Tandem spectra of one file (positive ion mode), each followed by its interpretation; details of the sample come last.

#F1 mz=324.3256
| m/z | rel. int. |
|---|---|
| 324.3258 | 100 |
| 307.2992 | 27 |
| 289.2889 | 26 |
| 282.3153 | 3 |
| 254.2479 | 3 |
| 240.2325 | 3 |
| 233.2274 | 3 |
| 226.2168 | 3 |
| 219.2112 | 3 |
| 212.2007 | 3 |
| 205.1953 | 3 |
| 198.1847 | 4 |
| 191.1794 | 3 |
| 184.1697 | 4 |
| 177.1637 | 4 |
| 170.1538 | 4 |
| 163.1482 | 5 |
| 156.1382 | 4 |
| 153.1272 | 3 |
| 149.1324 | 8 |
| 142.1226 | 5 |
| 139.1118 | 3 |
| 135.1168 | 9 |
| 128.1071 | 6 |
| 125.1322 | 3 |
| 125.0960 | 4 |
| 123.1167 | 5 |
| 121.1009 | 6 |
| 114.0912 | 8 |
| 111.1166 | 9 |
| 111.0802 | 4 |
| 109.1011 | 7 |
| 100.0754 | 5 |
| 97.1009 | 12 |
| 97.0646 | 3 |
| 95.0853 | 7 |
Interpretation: Ion C21H42NO+, likely [M+H]+ of C21H41NO; structure open. Likely class: Fatty Acyls. tR 34.5 min.
Annotated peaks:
95.0853 C7H11+
97.0646 C6H9O+
97.1009 C7H13+
100.0754 C5H10NO+
109.1011 C8H13+
111.0802 C7H11O+
111.1166 C8H15+
114.0912 C6H12NO+
121.1009 C9H13+
123.1167 C9H15+
125.0960 C8H13O+
125.1322 C9H17+
128.1071 C7H14NO+
135.1168 C10H15+
139.1118 C9H15O+
142.1226 C8H16NO+
149.1324 C11H17+
153.1272 C10H17O+
156.1382 C9H18NO+
163.1482 C12H19+
170.1538 C10H20NO+
177.1637 C13H21+
184.1697 C11H22NO+
198.1847 C12H24NO+
212.2007 C13H26NO+
226.2168 C14H28NO+ (loss of C7H14)
240.2325 C15H30NO+ (loss of C6H12)
254.2479 C16H32NO+ (loss of C5H10)
282.3153 C19H40N+ (loss of C2H2O)
289.2889 C21H37+ (loss of H2O + NH3)
307.2992 C21H39O+ (loss of NH3)
324.3258 precursor

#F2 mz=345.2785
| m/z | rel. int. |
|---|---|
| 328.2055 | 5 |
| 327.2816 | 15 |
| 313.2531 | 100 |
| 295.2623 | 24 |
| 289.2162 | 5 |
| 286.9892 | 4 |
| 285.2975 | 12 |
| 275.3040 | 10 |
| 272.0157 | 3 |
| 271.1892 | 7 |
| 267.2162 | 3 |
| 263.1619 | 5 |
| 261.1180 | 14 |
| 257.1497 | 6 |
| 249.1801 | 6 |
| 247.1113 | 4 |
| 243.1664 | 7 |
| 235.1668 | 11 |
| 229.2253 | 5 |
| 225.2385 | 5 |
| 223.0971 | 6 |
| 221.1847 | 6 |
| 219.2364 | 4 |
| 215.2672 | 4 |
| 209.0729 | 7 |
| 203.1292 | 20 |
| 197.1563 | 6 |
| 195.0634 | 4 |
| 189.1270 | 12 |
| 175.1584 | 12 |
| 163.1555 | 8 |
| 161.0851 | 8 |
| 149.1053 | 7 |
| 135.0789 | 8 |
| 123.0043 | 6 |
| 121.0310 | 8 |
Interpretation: Ion C23H37O2+, likely [M+H]+ of C23H36O2; structure open. tR 35.0 min.
Annotated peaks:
189.1270 C13H17O+
289.2162 C19H29O2+ (loss of C4H8)
295.2623 C19H35O2+ (loss of C4H2)
313.2531 C22H33O+ (loss of CH4O)

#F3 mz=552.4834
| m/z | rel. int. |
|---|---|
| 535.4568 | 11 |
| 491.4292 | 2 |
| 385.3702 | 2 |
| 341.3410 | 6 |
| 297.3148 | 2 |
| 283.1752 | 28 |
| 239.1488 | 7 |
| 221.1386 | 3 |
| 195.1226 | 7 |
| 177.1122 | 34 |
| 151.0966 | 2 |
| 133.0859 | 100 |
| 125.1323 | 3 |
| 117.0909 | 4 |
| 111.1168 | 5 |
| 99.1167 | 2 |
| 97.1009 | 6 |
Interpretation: [M+NH4]+ of C30H62O7; a weak lead is CCCCCCCCCCCCCCCCCCOCCOCCOCCOCCOCCOCCO or something close to it. Likely class: Organooxygen compounds. tR 36.3 min.
Possible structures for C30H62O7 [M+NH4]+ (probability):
CCCCCCCCCCCCCCCCCCOCCOCCOCCOCCOCCOCCO, p=0.34
other, p=0.66
Annotated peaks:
97.1009 C7H13+
111.1168 C8H15+
195.1226 C8H19O5+
239.1488 C10H23O6+
283.1752 C12H27O7+
535.4568 C30H63O7+ (loss of NH3)

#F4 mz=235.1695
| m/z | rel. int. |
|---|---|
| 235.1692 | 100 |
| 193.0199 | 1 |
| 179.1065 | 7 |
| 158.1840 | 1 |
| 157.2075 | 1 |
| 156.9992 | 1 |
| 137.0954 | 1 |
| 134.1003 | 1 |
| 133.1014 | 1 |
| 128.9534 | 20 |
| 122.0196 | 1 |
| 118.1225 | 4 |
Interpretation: Neutral losses: C4H8 to 179.1065. tR 35.0 min.

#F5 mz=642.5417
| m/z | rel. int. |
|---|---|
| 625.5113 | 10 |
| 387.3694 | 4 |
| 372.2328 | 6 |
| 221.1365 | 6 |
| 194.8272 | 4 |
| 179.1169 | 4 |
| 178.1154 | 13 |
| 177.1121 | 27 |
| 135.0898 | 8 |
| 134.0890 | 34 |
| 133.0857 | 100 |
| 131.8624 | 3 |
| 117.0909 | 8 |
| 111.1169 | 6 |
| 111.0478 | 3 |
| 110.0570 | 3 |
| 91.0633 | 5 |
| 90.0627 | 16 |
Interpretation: Low-mass fragments fit 133.0857 C6H13O3+, 117.0909 C6H13O2+, 111.1169 C8H15+. Commonly read as 133.0857 (polyethylene glycol unit), though other structures fit. tR 34.6 min.

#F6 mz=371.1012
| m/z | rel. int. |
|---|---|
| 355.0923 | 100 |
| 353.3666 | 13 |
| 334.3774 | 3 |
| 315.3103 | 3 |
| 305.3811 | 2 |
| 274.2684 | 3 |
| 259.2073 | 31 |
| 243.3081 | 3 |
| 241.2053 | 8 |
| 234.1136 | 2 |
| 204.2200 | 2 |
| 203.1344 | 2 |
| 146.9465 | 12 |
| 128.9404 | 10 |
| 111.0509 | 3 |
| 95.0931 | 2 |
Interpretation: Reads as siloxane background ion. This scan alone may not settle the call. tR 35.4 min.

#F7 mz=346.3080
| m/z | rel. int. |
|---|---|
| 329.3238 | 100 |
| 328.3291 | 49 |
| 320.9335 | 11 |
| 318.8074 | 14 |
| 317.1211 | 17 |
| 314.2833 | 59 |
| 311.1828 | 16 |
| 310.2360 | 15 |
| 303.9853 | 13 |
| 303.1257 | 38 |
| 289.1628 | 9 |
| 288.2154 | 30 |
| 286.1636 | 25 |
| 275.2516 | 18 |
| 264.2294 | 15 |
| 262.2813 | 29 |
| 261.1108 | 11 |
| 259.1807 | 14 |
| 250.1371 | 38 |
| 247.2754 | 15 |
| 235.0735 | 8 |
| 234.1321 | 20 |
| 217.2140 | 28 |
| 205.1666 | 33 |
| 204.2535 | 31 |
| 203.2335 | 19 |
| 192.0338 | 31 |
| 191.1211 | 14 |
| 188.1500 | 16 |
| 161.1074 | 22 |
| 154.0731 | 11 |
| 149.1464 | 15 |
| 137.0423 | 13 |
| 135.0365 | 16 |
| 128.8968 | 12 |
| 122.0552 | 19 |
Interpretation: The ion is C21H41NNaO+. Another ion of the same compound would help confirm this. tR 34.7 min.

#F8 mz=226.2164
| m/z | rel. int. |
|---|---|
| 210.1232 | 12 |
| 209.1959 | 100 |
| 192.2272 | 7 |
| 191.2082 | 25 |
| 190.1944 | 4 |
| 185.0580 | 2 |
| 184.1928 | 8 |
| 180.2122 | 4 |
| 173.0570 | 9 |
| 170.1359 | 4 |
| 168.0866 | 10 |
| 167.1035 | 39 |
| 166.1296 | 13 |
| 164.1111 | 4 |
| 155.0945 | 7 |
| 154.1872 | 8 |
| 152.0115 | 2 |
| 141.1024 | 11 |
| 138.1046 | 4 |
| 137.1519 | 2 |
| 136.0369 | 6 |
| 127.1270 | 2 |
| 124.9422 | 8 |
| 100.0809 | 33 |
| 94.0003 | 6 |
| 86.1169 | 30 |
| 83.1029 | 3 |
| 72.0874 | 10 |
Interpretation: Best ion formula, uncertain: C14H28NO+. This scan alone may not settle the call. Much of the strong signal is not assigned to this ion. tR 35.5 min.

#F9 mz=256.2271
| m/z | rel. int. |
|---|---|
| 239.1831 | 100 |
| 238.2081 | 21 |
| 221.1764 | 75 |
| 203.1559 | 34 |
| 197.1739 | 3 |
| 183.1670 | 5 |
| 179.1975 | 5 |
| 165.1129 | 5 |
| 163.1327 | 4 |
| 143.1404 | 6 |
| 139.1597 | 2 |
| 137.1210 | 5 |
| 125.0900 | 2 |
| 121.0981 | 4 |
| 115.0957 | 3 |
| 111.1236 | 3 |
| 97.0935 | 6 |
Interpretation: Best ion formula, uncertain: C15H30NO2+. Much of the strong signal is not assigned to this ion. tR 35.5 min.

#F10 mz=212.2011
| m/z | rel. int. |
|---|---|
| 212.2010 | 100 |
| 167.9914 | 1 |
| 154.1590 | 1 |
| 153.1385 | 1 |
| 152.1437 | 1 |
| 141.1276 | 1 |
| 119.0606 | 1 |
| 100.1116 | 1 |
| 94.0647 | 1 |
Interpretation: Best ion formula, uncertain: C13H26NO+. The call may need more than this one scan. tR 36.1 min.
Annotated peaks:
94.0647 C6H8N+
100.1116 C6H14N+
141.1276 C9H17O+ (loss of C4H9N)
152.1437 C10H18N+ (loss of C3H8O)
154.1590 C10H20N+ (loss of C3H6O)
212.2010 precursor

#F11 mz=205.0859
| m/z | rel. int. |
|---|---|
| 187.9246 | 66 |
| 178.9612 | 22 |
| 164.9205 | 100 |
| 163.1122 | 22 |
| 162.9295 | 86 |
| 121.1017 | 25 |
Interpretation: Reads as inorganic or metal-containing ion. tR 34.0 min.

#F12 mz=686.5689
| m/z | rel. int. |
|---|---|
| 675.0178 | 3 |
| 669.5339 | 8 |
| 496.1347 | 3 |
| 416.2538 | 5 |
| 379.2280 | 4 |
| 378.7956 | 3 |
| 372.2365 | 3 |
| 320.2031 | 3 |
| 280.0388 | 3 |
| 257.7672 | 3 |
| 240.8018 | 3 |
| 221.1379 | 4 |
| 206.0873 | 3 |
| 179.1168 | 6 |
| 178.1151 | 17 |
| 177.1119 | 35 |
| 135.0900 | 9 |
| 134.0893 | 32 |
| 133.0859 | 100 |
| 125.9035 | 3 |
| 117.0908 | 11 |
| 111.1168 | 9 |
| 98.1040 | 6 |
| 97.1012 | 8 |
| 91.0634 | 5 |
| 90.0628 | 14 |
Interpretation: Low-mass fragments fit 133.0859 C6H13O3+, 117.0908 C6H13O2+, 111.1168 C8H15+, 97.1012 C7H13+. Commonly read as 133.0859 (polyethylene glycol unit), though other structures fit. tR 33.7 min.

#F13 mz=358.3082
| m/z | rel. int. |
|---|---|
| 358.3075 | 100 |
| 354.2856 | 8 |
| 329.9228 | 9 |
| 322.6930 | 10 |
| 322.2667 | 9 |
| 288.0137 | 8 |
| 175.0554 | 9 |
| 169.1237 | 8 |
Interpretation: The ion is C22H41NNaO+. Another ion of the same compound would help confirm this. tR 34.1 min.

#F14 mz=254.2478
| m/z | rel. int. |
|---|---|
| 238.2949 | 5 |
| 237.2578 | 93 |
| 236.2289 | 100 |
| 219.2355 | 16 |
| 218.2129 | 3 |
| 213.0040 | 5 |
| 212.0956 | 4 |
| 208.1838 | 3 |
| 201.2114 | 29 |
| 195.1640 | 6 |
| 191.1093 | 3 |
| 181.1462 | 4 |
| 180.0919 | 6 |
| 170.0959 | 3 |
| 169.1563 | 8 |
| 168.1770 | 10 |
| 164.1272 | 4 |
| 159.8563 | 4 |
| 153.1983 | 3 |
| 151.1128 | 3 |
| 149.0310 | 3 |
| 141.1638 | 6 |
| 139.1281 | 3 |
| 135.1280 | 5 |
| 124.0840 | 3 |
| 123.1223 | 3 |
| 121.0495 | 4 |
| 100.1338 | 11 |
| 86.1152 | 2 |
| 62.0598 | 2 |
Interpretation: The ion is C16H32NO+. This scan alone may not settle the call. Much of the strong signal is not assigned to this ion. tR 35.2 min.

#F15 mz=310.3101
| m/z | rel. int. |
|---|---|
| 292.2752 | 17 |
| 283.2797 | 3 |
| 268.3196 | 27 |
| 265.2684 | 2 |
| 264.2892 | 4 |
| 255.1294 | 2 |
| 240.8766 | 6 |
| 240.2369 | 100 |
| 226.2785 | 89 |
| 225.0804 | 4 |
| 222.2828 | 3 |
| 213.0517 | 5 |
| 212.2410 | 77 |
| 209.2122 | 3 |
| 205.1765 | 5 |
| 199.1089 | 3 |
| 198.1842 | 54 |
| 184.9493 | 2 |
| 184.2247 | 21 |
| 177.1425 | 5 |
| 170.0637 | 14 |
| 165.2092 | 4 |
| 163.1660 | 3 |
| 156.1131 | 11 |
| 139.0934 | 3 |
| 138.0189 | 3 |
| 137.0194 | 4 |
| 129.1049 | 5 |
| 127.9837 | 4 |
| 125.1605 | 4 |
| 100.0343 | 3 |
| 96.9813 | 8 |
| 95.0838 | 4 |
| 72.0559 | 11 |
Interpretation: Best ion formula, uncertain: C20H40NO+. Much of the strong signal is not assigned to this ion. tR 33.9 min.

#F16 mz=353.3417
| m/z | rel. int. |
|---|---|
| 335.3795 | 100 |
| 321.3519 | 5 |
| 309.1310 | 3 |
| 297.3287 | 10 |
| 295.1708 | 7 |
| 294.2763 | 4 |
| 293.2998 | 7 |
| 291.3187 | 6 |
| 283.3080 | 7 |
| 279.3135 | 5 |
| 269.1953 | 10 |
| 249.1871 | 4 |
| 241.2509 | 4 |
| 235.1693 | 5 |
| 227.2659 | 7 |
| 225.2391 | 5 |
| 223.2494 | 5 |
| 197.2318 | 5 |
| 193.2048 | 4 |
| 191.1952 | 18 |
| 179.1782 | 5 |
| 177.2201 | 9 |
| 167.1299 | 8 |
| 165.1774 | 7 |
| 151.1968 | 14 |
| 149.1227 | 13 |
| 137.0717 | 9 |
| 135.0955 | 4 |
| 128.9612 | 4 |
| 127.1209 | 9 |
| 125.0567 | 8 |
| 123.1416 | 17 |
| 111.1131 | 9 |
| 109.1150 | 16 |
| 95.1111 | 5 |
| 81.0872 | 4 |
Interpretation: The ion is C23H45O2+. This scan alone may not settle the call. Much of the strong signal is not assigned to this ion. tR 35.0 min.

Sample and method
Organism or sample type: Homo sapiens
Acquired on: LTQ Orbitrap Velos
Run details: treatment: mock infection (no virus); material: primary lung fibroblasts; time: 48 h; method: lipidomics LC-MS/MS, positive mode, HSS T3, LTQ Orbitrap Velos
Study: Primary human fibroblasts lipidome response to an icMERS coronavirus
